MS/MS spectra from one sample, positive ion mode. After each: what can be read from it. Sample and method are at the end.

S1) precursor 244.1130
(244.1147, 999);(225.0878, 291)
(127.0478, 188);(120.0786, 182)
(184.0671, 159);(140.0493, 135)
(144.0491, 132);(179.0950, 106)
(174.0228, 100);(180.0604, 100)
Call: No confident formula. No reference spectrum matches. Retention time: 36 s.

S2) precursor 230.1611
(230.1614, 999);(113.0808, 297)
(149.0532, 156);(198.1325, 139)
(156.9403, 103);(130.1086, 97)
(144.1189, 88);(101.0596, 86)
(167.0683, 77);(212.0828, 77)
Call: No confident formula. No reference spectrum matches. Retention time: 37 s.

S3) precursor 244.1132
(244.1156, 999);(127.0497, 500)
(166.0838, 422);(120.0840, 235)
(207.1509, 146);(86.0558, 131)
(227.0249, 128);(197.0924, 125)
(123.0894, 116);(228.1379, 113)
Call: No confident formula. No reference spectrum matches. Retention time: 39 s.

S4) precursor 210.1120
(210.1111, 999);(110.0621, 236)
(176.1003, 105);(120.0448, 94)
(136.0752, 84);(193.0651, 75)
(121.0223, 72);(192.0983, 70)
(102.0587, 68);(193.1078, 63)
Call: Ion C11H16NO3+, likely [M+H]+ of C11H15NO3; structure open. Retention time: 43 s.

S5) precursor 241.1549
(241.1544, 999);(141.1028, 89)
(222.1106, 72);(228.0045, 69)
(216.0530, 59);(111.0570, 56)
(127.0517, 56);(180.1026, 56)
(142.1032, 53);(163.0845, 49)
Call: Tentative composition C12H21N2O3+. Retention time: 45 s.

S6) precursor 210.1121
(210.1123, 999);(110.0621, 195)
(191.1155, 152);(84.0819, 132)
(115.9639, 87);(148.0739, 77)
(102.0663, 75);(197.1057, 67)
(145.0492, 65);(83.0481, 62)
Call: Tentative composition C11H16NO3+. A better scan would help confirm this. Retention time: 45 s.

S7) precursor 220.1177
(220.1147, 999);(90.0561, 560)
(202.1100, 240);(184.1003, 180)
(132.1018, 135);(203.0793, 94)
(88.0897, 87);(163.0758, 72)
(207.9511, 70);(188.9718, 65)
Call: Small ions: 132.1018 C6H14NO2+. No confident formula. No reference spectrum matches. Retention time: 48 s.

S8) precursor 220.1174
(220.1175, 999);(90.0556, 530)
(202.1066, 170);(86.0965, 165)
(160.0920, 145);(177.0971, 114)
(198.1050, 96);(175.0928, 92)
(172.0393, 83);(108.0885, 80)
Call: [M+H]+ of C9H17NO5; best candidate, uncertain: pantothenic acid, CC(C)(CO)C(O)C(=O)NCCC(=O)O. Retention time: 48 s.

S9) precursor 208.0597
(162.0548, 999) <C9H8NO2+ loss of CH2O2>;(190.0473, 421)
(163.0584, 293);(208.0587, 226) <C10H10NO4+ precursor>
(144.0394, 107);(163.0979, 85)
(178.9616, 77);(179.0444, 77)
(191.0883, 66);(193.0691, 64)
Call: Ion C10H10NO4+, likely [M+H]+ of C10H9NO4; structure open. A better scan would help confirm this. Retention time: 55 s.
Candidates for C10H9NO4 [M+H]+, with the chance of each: 2-(6-hydroxy-2-oxo-1,3-dihydroindol-3-yl)acetic acid, O=C(O)CC1C(=O)Nc2cc(O)ccc21, p=0.11; 2-(7-hydroxy-2-oxo-1,3-dihydroindol-3-yl)acetic acid, O=C(O)CC1C(=O)Nc2c(O)cccc21, p=0.05; 2-(5-hydroxy-2-oxo-1,3-dihydroindol-3-yl)acetic acid, O=C(O)CC1C(=O)Nc2ccc(O)cc21 (in silico), p=0.05; other, p=0.79

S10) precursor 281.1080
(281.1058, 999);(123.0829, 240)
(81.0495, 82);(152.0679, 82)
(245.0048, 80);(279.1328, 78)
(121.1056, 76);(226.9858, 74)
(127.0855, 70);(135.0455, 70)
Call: No confident formula. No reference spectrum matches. Retention time: 60 s.

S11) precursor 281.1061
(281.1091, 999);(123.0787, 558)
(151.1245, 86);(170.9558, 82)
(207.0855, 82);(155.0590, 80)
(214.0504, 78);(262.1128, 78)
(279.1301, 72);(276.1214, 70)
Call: No confident formula. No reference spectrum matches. Retention time: 61 s.

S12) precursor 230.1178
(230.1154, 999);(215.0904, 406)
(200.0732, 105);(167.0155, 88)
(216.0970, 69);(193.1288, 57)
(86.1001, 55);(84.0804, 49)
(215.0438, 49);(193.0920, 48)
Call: Small ions: 84.0804 C5H10N+. No confident formula. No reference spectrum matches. Retention time: 69 s.

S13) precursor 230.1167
(230.1159, 999) <C14H16NO2+ precursor>;(215.0940, 447) <C13H13NO2+•>
(200.0706, 247) <C12H10NO2+ loss of C2H6>;(216.0920, 102)
(172.0757, 75) <C11H10NO+ loss of C3H6O>;(154.0701, 64)
(182.0585, 64);(213.0974, 62)
(115.0874, 57);(117.0589, 57)
Call: Ion C14H16NO2+, likely [M+H]+ of C14H15NO2; structure open. A better scan would help confirm this. Retention time: 70 s.
Candidates for C14H15NO2 [M+H]+, with the chance of each: 6-methoxy-2,4-dimethyl-2,3-dihydrofuro[3,2-c]quinoline, COc1cccc2c3c(c(C)nc12)CC(C)O3, p=0.11; 5,8-dimethoxy-2,3-dihydro-1H-cyclopenta[b]quinoline, COc1ccc(OC)c2nc3c(cc12)CCC3, p=0.03; other, p=0.86

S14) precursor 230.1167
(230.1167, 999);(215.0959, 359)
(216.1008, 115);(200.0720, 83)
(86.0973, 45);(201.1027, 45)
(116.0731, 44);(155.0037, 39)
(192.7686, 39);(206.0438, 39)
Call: Ion formula C14H16NO2+; adduct and structure open. A better scan would help confirm this. Retention time: 71 s.

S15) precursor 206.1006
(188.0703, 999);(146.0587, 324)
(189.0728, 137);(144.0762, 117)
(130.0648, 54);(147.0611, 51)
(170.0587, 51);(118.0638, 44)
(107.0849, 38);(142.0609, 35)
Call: Small ions: 144.0762 C5H10N3O2+, 130.0648 C9H8N+. No confident formula. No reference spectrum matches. Retention time: 80 s.

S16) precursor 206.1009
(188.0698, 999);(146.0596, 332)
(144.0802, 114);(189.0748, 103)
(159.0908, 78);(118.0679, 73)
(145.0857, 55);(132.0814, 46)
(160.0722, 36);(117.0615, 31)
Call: Small ions: 144.0802 C10H10N+. No confident formula. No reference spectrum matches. Retention time: 82 s.

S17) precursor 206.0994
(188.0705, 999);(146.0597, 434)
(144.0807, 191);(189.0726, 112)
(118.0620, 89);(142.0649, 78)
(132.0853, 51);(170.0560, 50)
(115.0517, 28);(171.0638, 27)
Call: Small ions: 144.0807 C10H10N+. No confident formula. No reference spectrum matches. Retention time: 85 s.

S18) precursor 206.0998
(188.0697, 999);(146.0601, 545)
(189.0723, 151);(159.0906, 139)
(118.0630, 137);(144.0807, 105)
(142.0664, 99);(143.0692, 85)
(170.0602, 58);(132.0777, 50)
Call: Small ions: 144.0807 C10H10N+. No confident formula. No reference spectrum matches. Retention time: 86 s.

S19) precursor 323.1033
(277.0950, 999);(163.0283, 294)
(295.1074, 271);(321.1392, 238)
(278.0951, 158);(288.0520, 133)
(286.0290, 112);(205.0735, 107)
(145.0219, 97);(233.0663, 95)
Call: Tentative composition C18H15N2O4+. A better scan would help confirm this. Retention time: 104 s.

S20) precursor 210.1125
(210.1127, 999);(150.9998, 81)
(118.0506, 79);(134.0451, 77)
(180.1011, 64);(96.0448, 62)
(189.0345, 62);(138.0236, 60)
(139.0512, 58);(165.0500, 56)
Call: Tentative composition C11H16NO3+. A better scan would help confirm this. Retention time: 113 s.

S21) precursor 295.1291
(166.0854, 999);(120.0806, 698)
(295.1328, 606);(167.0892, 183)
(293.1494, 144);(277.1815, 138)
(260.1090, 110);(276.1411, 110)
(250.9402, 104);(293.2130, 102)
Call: Losses from the precursor: C5H7NO3 to 166.0854. Small ions: 120.0806 C8H10N+. No confident formula. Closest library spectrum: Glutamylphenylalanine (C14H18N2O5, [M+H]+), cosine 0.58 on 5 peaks; too weak to name it. Retention time: 118 s.

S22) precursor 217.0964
(144.0798, 999) <C10H10N+ loss of C2H3NO2>;(145.0822, 140)
(180.1163, 129);(174.1897, 120)
(110.0619, 112);(143.0728, 109) <C10H9N+•>
(131.0039, 103);(190.0646, 94)
(144.0451, 89);(164.0692, 89) <C9H10NO2+ loss of C3H3N>
Call: Ion C12H13N2O2+, likely [M+H]+ of C12H12N2O2; structure open. Retention time: 120 s.

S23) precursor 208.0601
(162.0547, 999) <C9H8NO2+ loss of CH2O2>;(208.0589, 248) <C10H10NO4+ precursor>
(190.0490, 246) <C10H8NO3+ loss of H2O>;(163.0557, 40)
(191.0530, 27);(134.0600, 24)
(148.0347, 22);(144.0402, 18)
(198.0490, 18);(135.0527, 17)
Call: Ion C10H10NO4+, likely [M+H]+ of C10H9NO4; structure open. A better scan would help confirm this. Retention time: 120 s.

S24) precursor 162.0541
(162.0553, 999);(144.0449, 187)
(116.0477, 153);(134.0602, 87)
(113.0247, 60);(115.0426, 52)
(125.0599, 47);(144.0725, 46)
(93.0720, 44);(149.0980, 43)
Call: Tentative composition C9H8NO2+. A better scan would help confirm this. Retention time: 121 s.

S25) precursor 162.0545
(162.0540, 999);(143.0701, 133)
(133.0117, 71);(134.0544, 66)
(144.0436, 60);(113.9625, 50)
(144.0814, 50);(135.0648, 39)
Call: Tentative composition C9H8NO2+. Retention time: 121 s.

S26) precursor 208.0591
(162.0548, 999) <C9H8NO2+ loss of CH2O2>;(190.0505, 312)
(208.0607, 285) <C10H10NO4+ precursor>;(163.0554, 72)
(149.0566, 66);(144.0418, 50)
(172.0567, 40);(137.0615, 38)
(191.0353, 36);(134.0580, 33)
Call: Ion C10H10NO4+, likely [M+H]+ of C10H9NO4; structure open. A better scan would help confirm this. Retention time: 122 s.

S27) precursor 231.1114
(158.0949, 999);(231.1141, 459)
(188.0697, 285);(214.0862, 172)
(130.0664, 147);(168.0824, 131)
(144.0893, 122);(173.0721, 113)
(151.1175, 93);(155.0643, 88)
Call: Ion formula C13H15N2O2+; adduct and structure open. A better scan would help confirm this. Retention time: 127 s.

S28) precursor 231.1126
(158.0956, 999) <C11H12N+ loss of C2H3NO2>;(231.1120, 302) <C13H15N2O2+ precursor>
(188.0704, 245) <C11H10NO2+ loss of C2H5N>;(168.0809, 197) <C12H10N+ loss of CH5NO2>
(130.0658, 186) <C9H8N+ indolylmethyl (quinolinium)>;(214.0838, 178)
(169.0838, 116);(154.0714, 101)
(159.0979, 82);(155.0638, 78)
Call: Likely Tetrahydroharman-3-carboxylic acid, CC1NC(C(=O)O)Cc2c1[nH]c1ccccc21 (C13H14N2O2, [M+H]+). Class: Harmala alkaloids. A better scan would help confirm this. Retention time: 127 s.
Candidates for C13H14N2O2 [M+H]+, with the chance of each: Tetrahydroharman-3-carboxylic acid, CC1NC(C(=O)O)Cc2c1[nH]c1ccccc21, p=0.80; other, p=0.20

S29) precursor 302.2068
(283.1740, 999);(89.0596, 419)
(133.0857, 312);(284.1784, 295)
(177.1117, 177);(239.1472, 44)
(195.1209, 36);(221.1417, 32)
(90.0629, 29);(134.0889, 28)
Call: Likely magnesium adduct ion: MgC16H31O2Na+. Retention time: 128 s.

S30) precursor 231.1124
(158.0961, 999) <C11H12N+ loss of C2H3NO2>;(231.1125, 455) <C13H15N2O2+ precursor>
(214.0875, 397);(188.0694, 255) <C11H10NO2+ loss of C2H5N>
(130.0627, 182);(159.0992, 114)
(215.0879, 112);(168.0817, 101)
(154.0654, 82) <C11H8N+ loss of C2H7NO2>;(167.0741, 69)
Call: Likely Tetrahydroharman-3-carboxylic acid, CC1NC(C(=O)O)Cc2c1[nH]c1ccccc21 (C13H14N2O2, [M+H]+). Class: Harmala alkaloids. A better scan would help confirm this. Retention time: 128 s.
Candidates for C13H14N2O2 [M+H]+, with the chance of each: Tetrahydroharman-3-carboxylic acid, CC1NC(C(=O)O)Cc2c1[nH]c1ccccc21, p=0.80; other, p=0.20

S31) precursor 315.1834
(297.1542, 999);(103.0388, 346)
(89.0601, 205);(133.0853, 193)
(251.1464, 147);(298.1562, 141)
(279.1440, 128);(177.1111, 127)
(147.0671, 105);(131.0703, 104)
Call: Likely magnesium adduct ion: MgC15H31O3S+. Retention time: 128 s.

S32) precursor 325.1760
(325.1764, 999) <C16H25N2O5+ precursor>;(207.1130, 390) <C11H15N2O2+>
(208.1124, 105) <C15H14N+>;(323.1268, 51)
(207.0820, 41);(225.1227, 36) <C11H17N2O3+>
(247.0936, 34);(265.1249, 32)
(101.0605, 31) <C5H9O2+>;(145.0776, 30)
Call: Ion C16H25N2O5+, likely [M+H]+ of C16H24N2O5; structure open. A better scan would help confirm this. Retention time: 128 s.

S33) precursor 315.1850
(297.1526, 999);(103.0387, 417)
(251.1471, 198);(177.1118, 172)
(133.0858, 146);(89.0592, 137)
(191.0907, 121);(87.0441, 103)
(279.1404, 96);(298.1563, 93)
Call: Likely magnesium adduct ion: MgC15H31O3S+. Retention time: 129 s.

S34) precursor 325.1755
(325.1746, 999) <C16H25N2O5+ precursor>;(207.1122, 253) <C11H15N2O2+>
(208.1146, 47);(189.1010, 32) <C11H13N2O+>
(265.1325, 24);(309.1664, 24)
(323.1823, 23);(225.1254, 16)
(227.1352, 14);(217.0721, 13)
Call: Ion C16H25N2O5+, likely [M+H]+ of C16H24N2O5; structure open. Retention time: 130 s.

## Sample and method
Organism: Homo sapiens
Instrument: maXis impact HD
Study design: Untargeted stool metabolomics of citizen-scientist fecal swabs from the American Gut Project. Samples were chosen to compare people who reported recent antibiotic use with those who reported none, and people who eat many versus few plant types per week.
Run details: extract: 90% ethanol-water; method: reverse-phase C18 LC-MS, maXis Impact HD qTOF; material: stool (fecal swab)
Dataset: American Gut Phase 1 - Metabolomics
Keywords: human, stool, fecal, metabolome
Repository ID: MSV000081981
